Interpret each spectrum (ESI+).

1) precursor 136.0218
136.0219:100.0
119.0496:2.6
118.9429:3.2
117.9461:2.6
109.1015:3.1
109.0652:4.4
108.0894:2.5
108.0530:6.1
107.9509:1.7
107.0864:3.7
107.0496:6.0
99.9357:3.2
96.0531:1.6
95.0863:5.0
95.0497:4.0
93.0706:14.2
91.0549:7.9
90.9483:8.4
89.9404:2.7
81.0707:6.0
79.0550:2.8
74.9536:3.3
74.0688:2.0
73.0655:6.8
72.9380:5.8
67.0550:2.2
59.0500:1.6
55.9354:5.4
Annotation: Tentative composition C7H6NS+. This spectrum alone may not be enough to confirm it. RT 10.4 min.

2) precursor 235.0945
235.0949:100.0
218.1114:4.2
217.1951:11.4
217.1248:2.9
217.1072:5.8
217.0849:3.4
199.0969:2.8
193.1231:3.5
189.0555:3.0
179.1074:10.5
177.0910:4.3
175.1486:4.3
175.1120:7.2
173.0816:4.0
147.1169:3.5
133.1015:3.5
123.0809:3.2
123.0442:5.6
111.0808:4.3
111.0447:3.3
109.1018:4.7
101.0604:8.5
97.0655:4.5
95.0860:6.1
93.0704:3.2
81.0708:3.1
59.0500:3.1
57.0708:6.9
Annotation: Ion formula C11H16NaO4+; adduct and structure open. This ion alone may not settle the call. Confidence 0.92. RT 10.4 min.
Assigned peaks: 235.0949 = precursor; 217.0849 = C11H14NaO3+; 199.0969 = C10H15O4+; 173.0816 = C8H13O4+; 133.1015 = C10H13+; 123.0442 = C7H7O2+; 111.0808 = C7H11O+; 111.0447 = C6H7O2+; 109.1018 = C8H13+; 101.0604 = C5H9O2+; 97.0655 = C6H9O+; 95.0860 = C7H11+; 93.0704 = C7H9+; 81.0708 = C6H9+; 59.0500 = C3H7O+; 57.0708 = C4H9+

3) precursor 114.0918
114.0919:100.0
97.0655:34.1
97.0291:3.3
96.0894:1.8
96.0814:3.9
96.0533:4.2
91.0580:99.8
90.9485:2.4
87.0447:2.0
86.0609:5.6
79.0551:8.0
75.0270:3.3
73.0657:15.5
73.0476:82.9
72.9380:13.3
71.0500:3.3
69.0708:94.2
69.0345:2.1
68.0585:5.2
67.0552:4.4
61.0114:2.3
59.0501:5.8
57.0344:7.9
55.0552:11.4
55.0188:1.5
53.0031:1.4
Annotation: Ion formula C6H12NO+; adduct and structure open. RT 10.4 min.

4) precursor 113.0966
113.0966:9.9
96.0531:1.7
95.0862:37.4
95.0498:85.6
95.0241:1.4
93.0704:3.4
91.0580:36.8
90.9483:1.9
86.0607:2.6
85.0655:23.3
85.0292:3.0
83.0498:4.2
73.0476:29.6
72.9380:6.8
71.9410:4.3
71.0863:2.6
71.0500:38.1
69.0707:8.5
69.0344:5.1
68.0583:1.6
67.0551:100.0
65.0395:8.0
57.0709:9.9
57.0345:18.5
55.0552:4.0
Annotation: Likely formula C7H12O ([M+H]+, ion C7H13O+). Confidence 0.77. RT 10.4 min.
Possible structures for C7H12O [M+H]+ (probability): 4-Heptenal, CCC=CCCC=O 0.08; 1-Hepten-3-one, C=CC(=O)CCCC 0.04; 3-ethylpenta-1,4-dien-3-ol, C=CC(O)(C=C)CC 0.04; 1,6-Heptadien-4-ol, C=CCC(O)CC=C 0.03; something else 0.81
Assigned peaks: 113.0966 = precursor; 95.0862 = C7H11+; 85.0655 = C5H9O+; 83.0498 = C5H7O+; 71.0500 = C4H7O+; 69.0707 = C5H9+; 69.0344 = C4H5O+; 67.0551 = C5H7+; 65.0395 = C5H5+; 57.0709 = C4H9+; 57.0345 = C3H5O+

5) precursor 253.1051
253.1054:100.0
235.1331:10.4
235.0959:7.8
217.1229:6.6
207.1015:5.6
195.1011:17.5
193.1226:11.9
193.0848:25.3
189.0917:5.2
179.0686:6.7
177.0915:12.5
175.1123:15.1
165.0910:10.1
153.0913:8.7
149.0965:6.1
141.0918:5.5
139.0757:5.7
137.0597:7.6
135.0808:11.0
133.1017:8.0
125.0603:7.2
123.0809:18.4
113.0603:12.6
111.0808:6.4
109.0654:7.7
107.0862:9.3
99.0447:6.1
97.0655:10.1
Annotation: Likely formula C11H18O5 ([M+Na]+, ion C11H18NaO5+). Confidence 0.82. RT 10.5 min.
Assigned peaks: 253.1054 = precursor; 235.0959 = C11H16NaO4+; 207.1015 = C10H16NaO3+; 195.1011 = C9H16NaO3+; 193.0848 = C9H14NaO3+; 179.0686 = C8H12NaO3+; 177.0915 = C11H13O2+; 153.0913 = C9H13O2+; 149.0965 = C10H13O+; 141.0918 = C8H13O2+; 139.0757 = C8H11O2+; 137.0597 = C8H9O2+; 135.0808 = C9H11O+; 133.1017 = C10H13+; 125.0603 = C7H9O2+; 113.0603 = C6H9O2+; 111.0808 = C7H11O+; 109.0654 = C7H9O+; 107.0862 = C8H11+; 99.0447 = C5H7O2+; 97.0655 = C6H9O+

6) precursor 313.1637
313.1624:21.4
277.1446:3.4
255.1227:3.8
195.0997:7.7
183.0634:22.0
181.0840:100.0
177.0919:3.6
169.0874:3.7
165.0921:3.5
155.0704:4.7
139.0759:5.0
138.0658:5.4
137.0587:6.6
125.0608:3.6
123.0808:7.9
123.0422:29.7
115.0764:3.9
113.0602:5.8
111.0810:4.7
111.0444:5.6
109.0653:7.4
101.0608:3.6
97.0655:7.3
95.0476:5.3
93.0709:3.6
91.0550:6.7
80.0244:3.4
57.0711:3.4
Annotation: Likely formula C14H26O6 ([M+Na]+, ion C14H26NaO6+). Confidence 0.74. RT 10.5 min.
Assigned peaks: 313.1624 = precursor; 195.0997 = C9H16NaO3+; 183.0634 = C7H12NaO4+; 181.0840 = C8H14NaO3+; 155.0704 = C8H11O3+; 139.0759 = C8H11O2+; 137.0587 = C6H10NaO2+; 123.0422 = C5H8NaO2+; 113.0602 = C6H9O2+; 111.0810 = C7H11O+; 111.0444 = C6H7O2+; 109.0653 = C7H9O+; 97.0655 = C6H9O+; 95.0476 = C4H8NaO+; 91.0550 = C7H7+

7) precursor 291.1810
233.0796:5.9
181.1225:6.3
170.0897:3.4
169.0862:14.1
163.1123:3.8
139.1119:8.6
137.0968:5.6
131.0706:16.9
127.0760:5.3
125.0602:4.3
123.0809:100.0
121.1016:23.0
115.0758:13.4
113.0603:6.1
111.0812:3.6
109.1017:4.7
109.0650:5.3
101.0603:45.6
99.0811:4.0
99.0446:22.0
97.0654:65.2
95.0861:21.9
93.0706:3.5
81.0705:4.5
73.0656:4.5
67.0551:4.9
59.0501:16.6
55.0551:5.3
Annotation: Likely formula C14H26O6 ([M+H]+, ion C14H27O6+). This ion alone may not settle the call. Confidence 0.74. RT 10.5 min.
Assigned peaks: 181.1225 = C11H17O2+; 139.1119 = C9H15O+; 137.0968 = C9H13O+; 131.0706 = C6H11O3+; 127.0760 = C7H11O2+; 125.0602 = C7H9O2+; 121.1016 = C9H13+; 115.0758 = C6H11O2+; 113.0603 = C6H9O2+; 109.1017 = C8H13+; 109.0650 = C7H9O+; 101.0603 = C5H9O2+; 99.0811 = C6H11O+; 99.0446 = C5H7O2+; 97.0654 = C6H9O+; 95.0861 = C7H11+; 81.0705 = C6H9+; 73.0656 = C4H9O+; 67.0551 = C5H7+; 59.0501 = C3H7O+; 55.0551 = C4H7+

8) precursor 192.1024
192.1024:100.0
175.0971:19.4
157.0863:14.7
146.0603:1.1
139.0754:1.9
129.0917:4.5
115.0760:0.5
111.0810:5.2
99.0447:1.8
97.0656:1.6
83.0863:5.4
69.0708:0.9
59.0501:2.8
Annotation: Tentative composition C11H14NO2+. RT 10.5 min.

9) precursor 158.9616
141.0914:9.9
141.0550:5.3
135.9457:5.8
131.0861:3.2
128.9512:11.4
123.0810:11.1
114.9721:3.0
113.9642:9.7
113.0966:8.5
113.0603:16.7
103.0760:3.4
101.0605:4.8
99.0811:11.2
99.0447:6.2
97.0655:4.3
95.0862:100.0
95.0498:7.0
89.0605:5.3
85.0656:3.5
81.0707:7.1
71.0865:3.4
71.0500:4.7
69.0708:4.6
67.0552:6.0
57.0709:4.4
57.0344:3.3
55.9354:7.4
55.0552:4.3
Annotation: Losses from the precursor: CH2O to 128.9512. No formula scored well. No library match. RT 10.5 min.

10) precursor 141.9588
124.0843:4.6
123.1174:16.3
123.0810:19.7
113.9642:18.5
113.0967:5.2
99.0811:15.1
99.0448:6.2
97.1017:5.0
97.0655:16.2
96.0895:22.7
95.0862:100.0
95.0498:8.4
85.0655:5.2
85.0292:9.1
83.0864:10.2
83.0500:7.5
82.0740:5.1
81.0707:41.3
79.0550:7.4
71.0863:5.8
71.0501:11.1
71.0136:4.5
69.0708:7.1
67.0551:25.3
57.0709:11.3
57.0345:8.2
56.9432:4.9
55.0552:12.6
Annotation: Likely iron adduct ion: FeC3H4NO2+. This scan alone may not settle the call. Confidence 0.88. RT 10.5 min.

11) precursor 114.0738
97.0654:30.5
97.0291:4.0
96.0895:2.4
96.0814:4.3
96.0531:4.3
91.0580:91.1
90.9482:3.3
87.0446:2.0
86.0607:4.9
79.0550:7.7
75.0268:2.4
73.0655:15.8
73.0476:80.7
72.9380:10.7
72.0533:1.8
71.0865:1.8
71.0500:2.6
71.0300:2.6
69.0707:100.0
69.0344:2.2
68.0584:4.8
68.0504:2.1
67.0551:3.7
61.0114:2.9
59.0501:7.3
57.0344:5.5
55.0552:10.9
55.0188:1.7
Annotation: No formula scored well. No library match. RT 10.6 min.

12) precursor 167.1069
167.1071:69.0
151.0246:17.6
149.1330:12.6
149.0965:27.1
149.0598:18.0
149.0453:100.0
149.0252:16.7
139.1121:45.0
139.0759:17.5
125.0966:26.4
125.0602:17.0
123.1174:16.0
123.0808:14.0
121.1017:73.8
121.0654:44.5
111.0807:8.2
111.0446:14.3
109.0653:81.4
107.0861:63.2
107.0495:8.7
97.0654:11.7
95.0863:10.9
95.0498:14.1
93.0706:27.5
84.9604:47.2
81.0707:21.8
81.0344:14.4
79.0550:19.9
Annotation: Ion formula C10H15O2+; adduct and structure open. Confidence 1.00. RT 10.6 min.
Assigned peaks: 167.1071 = precursor; 149.0965 = C10H13O+; 139.1121 = C9H15O+; 139.0759 = C8H11O2+; 125.0966 = C8H13O+; 125.0602 = C7H9O2+; 123.1174 = C9H15+; 121.1017 = C9H13+; 121.0654 = C8H9O+; 111.0807 = C7H11O+; 111.0446 = C6H7O2+; 109.0653 = C7H9O+; 107.0861 = C8H11+; 107.0495 = C7H7O+; 97.0654 = C6H9O+; 95.0863 = C7H11+; 95.0498 = C6H7O+; 93.0706 = C7H9+; 81.0707 = C6H9+; 81.0344 = C5H5O+; 79.0550 = C6H7+

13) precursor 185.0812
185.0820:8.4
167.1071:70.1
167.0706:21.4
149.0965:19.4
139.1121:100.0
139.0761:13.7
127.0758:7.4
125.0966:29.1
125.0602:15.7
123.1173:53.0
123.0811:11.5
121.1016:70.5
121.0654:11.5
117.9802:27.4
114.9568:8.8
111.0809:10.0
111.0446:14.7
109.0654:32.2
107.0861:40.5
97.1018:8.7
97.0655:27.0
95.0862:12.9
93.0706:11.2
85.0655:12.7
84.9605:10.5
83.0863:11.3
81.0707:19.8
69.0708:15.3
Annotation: Ion formula C9H13O4+; adduct and structure open. RT 10.6 min.

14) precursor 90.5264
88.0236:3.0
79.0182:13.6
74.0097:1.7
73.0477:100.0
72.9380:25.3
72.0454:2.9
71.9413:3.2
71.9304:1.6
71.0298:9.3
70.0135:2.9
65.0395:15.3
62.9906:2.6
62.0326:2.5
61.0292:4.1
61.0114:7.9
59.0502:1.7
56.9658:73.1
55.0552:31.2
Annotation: No formula scored well. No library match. RT 10.6 min.

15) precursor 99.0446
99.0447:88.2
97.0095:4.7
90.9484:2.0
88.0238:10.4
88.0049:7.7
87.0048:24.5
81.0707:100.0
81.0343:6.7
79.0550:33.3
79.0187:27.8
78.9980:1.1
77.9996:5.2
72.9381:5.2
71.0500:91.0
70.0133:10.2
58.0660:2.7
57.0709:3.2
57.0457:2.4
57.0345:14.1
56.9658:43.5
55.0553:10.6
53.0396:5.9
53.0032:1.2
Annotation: Tentative composition C5H7O2+. RT 10.6 min.

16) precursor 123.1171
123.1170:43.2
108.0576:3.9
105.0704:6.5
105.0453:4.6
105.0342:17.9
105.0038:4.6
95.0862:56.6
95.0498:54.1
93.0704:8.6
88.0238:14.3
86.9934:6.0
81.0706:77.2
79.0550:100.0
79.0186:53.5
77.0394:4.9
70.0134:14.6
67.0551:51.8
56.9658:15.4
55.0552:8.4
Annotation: Ion formula C9H15+; adduct and structure open. This scan alone may not settle the call. Confidence 0.98. RT 10.6 min.
Assigned peaks: 123.1170 = precursor; 95.0862 = C7H11+; 93.0704 = C7H9+; 81.0706 = C6H9+; 79.0550 = C6H7+; 67.0551 = C5H7+; 55.0552 = C4H7+

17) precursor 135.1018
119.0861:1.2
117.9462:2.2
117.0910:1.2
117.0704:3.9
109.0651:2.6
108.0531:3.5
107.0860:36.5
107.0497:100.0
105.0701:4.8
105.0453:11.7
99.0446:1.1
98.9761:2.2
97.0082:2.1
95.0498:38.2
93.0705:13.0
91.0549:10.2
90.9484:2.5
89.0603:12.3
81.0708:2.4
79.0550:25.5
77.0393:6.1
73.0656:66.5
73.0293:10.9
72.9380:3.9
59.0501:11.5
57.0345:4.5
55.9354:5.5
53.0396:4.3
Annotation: Likely formula C6H14O3 ([M+H]+, ion C6H15O3+). RT 10.6 min.

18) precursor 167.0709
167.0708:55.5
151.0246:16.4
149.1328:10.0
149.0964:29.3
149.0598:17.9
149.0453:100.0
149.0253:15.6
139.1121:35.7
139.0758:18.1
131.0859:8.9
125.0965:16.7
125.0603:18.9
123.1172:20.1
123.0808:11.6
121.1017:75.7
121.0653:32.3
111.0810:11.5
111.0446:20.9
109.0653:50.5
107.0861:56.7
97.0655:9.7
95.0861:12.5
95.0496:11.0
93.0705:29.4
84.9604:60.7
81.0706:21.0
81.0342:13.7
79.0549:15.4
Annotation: Likely formula C9H10O3 ([M+H]+, ion C9H11O3+). RT 10.6 min.

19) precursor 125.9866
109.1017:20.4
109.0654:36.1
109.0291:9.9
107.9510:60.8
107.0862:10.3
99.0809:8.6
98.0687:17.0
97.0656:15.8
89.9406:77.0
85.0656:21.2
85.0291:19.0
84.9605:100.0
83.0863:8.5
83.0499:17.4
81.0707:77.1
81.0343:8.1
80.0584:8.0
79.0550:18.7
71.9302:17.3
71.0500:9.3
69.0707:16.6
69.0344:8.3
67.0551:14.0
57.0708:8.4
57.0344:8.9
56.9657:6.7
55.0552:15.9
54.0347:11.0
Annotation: No formula scored well. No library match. RT 10.6 min.

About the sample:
Source given for the study: C57BL/6
Acquired on: Q-Exactive
Study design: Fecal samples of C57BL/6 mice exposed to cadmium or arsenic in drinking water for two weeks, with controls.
Method: nanoLC Q-Exactive positive DDA
Dataset: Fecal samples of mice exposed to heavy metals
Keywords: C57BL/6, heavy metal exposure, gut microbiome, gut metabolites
